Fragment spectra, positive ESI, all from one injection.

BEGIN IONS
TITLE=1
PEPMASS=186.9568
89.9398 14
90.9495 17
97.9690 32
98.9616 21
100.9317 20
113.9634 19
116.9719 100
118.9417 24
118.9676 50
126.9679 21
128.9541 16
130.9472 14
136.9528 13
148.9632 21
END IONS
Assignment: Likely inorganic or metal-containing ion. (p = 0.65). Observed at 0.9 min.

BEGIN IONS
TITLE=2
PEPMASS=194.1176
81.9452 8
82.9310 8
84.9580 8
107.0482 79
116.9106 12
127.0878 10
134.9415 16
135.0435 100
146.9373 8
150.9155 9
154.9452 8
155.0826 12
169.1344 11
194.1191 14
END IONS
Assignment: Ion formula C11H16NO2+; adduct and structure open. A better scan would help confirm this. (p = 0.97). Observed at 1.0 min.
Assigned peaks: 194.1191 precursor; 135.0435 C8H7O2+; 107.0482 C7H7O+

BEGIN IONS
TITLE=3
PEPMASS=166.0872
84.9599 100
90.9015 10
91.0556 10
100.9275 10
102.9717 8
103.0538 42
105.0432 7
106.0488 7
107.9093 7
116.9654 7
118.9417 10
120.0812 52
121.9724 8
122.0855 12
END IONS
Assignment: Best ion formula, uncertain: C9H12NO2+. A better scan would help confirm this. Much of the strong signal is not assigned to this ion. Observed at 1.0 min.

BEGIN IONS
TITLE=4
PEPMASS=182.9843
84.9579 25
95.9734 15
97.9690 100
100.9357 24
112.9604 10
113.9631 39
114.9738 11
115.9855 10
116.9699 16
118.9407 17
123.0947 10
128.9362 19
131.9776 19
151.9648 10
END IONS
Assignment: Likely inorganic or metal-containing ion. (p = 0.65). Observed at 1.2 min.

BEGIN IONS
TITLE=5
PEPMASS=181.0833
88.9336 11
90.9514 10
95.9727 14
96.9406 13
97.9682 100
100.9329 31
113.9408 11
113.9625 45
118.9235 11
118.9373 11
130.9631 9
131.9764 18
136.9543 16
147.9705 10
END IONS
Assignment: Likely inorganic or metal-containing ion. A better scan would help confirm this. (p = 0.74). Observed at 1.5 min.

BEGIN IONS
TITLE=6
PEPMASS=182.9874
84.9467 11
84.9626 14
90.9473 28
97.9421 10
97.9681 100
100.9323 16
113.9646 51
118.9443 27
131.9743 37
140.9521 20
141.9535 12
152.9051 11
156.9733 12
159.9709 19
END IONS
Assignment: Likely inorganic or metal-containing ion. (p = 0.65). Observed at 1.7 min.

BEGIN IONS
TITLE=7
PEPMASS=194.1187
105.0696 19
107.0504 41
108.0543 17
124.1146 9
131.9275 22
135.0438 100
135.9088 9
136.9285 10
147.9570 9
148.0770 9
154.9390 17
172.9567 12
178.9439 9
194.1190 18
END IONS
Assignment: Best ion formula, uncertain: C11H16NO2+. A better scan would help confirm this. Observed at 1.7 min.

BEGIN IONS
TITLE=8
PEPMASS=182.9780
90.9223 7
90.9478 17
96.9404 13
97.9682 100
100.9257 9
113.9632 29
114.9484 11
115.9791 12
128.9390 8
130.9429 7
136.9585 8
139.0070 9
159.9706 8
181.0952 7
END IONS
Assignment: Likely inorganic or metal-containing ion. (p = 0.65). Observed at 1.8 min.

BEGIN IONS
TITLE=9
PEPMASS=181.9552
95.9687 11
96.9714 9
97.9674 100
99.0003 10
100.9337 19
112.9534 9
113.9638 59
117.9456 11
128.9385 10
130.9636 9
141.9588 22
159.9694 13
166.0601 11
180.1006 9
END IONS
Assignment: Likely inorganic or metal-containing ion. (p = 0.65). Observed at 1.9 min.

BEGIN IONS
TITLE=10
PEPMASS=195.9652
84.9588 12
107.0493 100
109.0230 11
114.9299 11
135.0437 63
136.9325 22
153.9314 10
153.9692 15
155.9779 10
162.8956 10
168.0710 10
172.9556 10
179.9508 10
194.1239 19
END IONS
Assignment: Likely inorganic or metal-containing ion. (p = 0.65). Observed at 1.9 min.

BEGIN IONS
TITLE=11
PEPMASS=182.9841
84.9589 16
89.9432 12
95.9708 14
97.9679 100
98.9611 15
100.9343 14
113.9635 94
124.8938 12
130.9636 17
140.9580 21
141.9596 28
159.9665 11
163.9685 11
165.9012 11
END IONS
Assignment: Likely inorganic or metal-containing ion. (p = 0.65). Observed at 2.0 min.

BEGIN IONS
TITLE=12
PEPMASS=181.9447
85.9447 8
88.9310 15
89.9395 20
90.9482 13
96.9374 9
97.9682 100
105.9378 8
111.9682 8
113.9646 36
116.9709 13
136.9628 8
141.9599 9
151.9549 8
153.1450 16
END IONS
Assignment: Likely inorganic or metal-containing ion. (p = 0.65). Observed at 2.0 min.

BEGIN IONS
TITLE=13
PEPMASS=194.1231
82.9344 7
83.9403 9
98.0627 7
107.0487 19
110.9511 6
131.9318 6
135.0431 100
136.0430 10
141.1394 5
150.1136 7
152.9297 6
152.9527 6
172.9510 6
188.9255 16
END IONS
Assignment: No confident formula. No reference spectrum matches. Observed at 2.2 min.

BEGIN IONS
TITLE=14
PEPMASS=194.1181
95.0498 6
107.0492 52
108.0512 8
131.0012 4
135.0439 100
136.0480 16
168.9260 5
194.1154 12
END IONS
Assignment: Ion formula C11H16NO2+; adduct and structure open. A better scan would help confirm this. (p = 0.97). Observed at 2.2 min.
Possible structures (probability): (4-carboxyphenyl)methyl-trimethylazanium, C[N+](C)(C)Cc1ccc(C(=O)O)cc1 as [M]+: 0.13; 2-phenyl-2-(trimethylazaniumyl)acetate, C[N+](C)(C)C(C(=O)[O-])c1ccccc1 as [M+H]+: 0.03; C[N+](C)(C)CC(=O)c1ccc(O)cc1 as [M]+ (in silico): 0.03; something else: 0.81
Assigned peaks: 194.1154 precursor; 135.0439 C8H7O2+; 107.0492 C7H7O+; 95.0498 C6H7O+

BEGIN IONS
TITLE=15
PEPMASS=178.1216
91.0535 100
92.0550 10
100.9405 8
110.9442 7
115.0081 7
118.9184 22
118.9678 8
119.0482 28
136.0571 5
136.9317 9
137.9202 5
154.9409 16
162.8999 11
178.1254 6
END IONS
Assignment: Ion formula C11H16NO+; adduct and structure open. A better scan would help confirm this. (p = 0.96). Observed at 2.3 min.
Assigned peaks: 119.0482 C8H7O+; 91.0535 C7H7+

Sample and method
Instrument: maXis
Sample: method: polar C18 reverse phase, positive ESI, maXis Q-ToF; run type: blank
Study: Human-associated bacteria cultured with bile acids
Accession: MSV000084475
